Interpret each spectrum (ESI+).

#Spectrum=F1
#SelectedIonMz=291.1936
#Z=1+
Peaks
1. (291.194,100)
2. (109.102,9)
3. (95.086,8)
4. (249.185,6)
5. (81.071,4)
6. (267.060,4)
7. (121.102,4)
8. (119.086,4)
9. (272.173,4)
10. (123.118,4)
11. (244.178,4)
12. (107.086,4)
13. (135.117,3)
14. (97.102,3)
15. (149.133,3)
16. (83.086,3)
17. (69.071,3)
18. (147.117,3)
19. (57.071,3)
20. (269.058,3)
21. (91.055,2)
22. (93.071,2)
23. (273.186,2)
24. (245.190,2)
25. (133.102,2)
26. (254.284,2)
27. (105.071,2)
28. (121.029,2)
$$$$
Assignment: Ranked ion formulas (unconfirmed): C16H28NaO3+ 0.17. By mass alone: 149.133 C11H17+, 135.117 C10H15+, 123.118 C9H15+, 121.102 C9H13+, 109.102 C8H13+, 107.086 C8H11+, 97.102 C7H13+, 95.086 C7H11+, 93.071 C7H9+, 91.055 C7H7+, 83.086 C6H11+, 81.071 C6H9+, 69.071 C5H9+, 57.071 C4H9+. Possible markers: 91.055 (benzyl or tropylium). Observed at 4.3 min.

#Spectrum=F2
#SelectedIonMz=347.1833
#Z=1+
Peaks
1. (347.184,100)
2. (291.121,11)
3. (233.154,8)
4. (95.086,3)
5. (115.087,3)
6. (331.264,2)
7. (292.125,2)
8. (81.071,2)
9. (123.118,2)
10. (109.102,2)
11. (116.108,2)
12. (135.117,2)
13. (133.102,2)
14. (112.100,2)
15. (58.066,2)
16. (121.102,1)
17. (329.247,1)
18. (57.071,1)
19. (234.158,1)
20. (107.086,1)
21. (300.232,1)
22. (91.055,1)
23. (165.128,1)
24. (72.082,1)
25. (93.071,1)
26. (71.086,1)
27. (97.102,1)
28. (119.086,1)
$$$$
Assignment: C18H28NaO5+; most likely C18H28O5 as [M+Na]+. No structure assigned. Another ion of the same compound would help confirm this. (p = 0.78). Observed at 4.4 min.
Peak formulas, by exact mass: 57.071 = C4H9+; 71.086 = C5H11+; 81.071 = C6H9+; 91.055 = C7H7+; 93.071 = C7H9+; 95.086 = C7H11+; 97.102 = C7H13+; 107.086 = C8H11+; 109.102 = C8H13+; 119.086 = C9H11+; 121.102 = C9H13+; 123.118 = C9H15+; 133.102 = C10H13+; 135.117 = C10H15+; 165.128 = C11H17O+; 233.154 = C15H21O2+; 291.121 = C14H20NaO5+; 347.184 = precursor

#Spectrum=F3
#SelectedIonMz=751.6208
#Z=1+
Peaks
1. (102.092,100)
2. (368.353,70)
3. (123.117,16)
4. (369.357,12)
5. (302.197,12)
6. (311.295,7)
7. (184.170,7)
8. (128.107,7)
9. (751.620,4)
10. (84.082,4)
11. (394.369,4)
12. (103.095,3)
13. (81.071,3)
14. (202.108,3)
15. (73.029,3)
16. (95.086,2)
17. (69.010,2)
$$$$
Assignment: Ranked ion formulas (unconfirmed): C44H83N2O7+ 0.31. By mass alone: 128.107 C7H14NO+, 123.117 C9H15+, 102.092 C5H12NO+. Observed at 4.3 min.

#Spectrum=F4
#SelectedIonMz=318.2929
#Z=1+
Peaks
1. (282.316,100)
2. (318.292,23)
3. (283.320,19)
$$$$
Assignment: C19H41ClN+; most likely C19H40ClN as [M+H]+. No structure assigned. This scan alone may not settle the call. (p = 0.90). Observed at 4.2 min.
Peak formulas, by exact mass: 282.316 = C19H40N+; 318.292 = precursor

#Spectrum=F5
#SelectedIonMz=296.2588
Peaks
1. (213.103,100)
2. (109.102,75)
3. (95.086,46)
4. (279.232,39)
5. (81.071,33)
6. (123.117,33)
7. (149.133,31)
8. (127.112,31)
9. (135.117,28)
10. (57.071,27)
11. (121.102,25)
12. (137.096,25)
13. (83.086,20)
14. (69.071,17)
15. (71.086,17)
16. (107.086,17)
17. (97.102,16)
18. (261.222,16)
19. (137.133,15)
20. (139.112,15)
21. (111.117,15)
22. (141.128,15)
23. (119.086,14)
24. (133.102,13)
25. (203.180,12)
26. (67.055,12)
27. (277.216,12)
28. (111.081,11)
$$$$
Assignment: Ion formula C18H34NO2+; adduct and structure open. (p = 1.00). Observed at 4.4 min.
Peak formulas, by exact mass: 57.071 = C4H9+; 67.055 = C5H7+; 69.071 = C5H9+; 71.086 = C5H11+; 81.071 = C6H9+; 83.086 = C6H11+; 95.086 = C7H11+; 97.102 = C7H13+; 107.086 = C8H11+; 109.102 = C8H13+; 111.081 = C7H11O+; 111.117 = C8H15+; 119.086 = C9H11+; 121.102 = C9H13+; 123.117 = C9H15+; 127.112 = C8H15O+; 133.102 = C10H13+; 135.117 = C10H15+; 137.096 = C9H13O+; 137.133 = C10H17+; 139.112 = C9H15O+; 141.128 = C9H17O+; 149.133 = C11H17+; 203.180 = C15H23+; 261.222 = C18H29O+; 279.232 = C18H31O2+

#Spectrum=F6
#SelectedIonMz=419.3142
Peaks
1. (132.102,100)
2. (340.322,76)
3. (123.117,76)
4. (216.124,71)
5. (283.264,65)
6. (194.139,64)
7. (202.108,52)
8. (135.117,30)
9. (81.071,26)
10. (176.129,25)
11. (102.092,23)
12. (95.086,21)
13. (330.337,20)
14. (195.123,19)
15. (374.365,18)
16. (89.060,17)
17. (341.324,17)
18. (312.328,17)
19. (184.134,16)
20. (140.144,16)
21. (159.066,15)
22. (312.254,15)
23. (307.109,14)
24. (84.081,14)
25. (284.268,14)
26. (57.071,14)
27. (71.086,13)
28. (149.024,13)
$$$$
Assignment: By mass alone: 140.144 C9H18N+, 135.117 C10H15+, 132.102 C6H14NO2+, 123.117 C9H15+, 102.092 C5H12NO+, 95.086 C7H11+, 89.060 C4H9O2+, 84.081 C5H10N+, 81.071 C6H9+, 71.086 C5H11+, 57.071 C4H9+. Possible markers: 89.060 (polyethylene glycol unit). Observed at 4.2 min.

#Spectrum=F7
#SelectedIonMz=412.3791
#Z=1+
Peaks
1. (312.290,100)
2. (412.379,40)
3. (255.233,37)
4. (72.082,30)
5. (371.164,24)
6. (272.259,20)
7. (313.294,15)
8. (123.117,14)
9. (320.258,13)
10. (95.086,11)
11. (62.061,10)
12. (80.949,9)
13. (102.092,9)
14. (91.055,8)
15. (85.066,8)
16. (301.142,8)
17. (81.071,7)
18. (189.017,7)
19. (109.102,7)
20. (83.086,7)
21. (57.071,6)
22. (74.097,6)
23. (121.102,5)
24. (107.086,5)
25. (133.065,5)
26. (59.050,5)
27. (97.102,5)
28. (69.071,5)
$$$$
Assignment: Tentative composition C25H50NO3+. (p = 0.66). Observed at 4.3 min.
Peak formulas, by exact mass: 57.071 = C4H9+; 59.050 = C3H7O+; 62.061 = C2H8NO+; 69.071 = C5H9+; 72.082 = C4H10N+; 74.097 = C4H12N+; 81.071 = C6H9+; 83.086 = C6H11+; 85.066 = C5H9O+; 91.055 = C7H7+; 95.086 = C7H11+; 97.102 = C7H13+; 102.092 = C5H12NO+; 107.086 = C8H11+; 109.102 = C8H13+; 121.102 = C9H13+; 123.117 = C9H15+; 133.065 = C9H9O+; 255.233 = C16H31O2+; 272.259 = C16H34NO2+; 312.290 = C19H38NO2+; 412.379 = precursor

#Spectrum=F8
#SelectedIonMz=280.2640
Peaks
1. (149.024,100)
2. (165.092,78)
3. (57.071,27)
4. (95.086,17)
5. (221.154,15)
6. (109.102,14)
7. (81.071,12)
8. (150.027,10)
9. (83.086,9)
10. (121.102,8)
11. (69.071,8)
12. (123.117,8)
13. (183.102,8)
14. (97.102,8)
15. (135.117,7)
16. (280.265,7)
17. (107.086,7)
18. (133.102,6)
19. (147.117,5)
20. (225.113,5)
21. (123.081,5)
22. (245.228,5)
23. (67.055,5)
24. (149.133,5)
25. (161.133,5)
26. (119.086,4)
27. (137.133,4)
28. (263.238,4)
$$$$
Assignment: Ion formula C18H34NO+; adduct and structure open. Some main peaks are unassigned, so the spectrum may be mixed. Observed at 4.3 min.

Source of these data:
Organism or sample type: Mus musculus
Acquired on: Q Exactive Plus
Material: cells
Strain: Neuro-2a
Treatment: acetamiprid
Title: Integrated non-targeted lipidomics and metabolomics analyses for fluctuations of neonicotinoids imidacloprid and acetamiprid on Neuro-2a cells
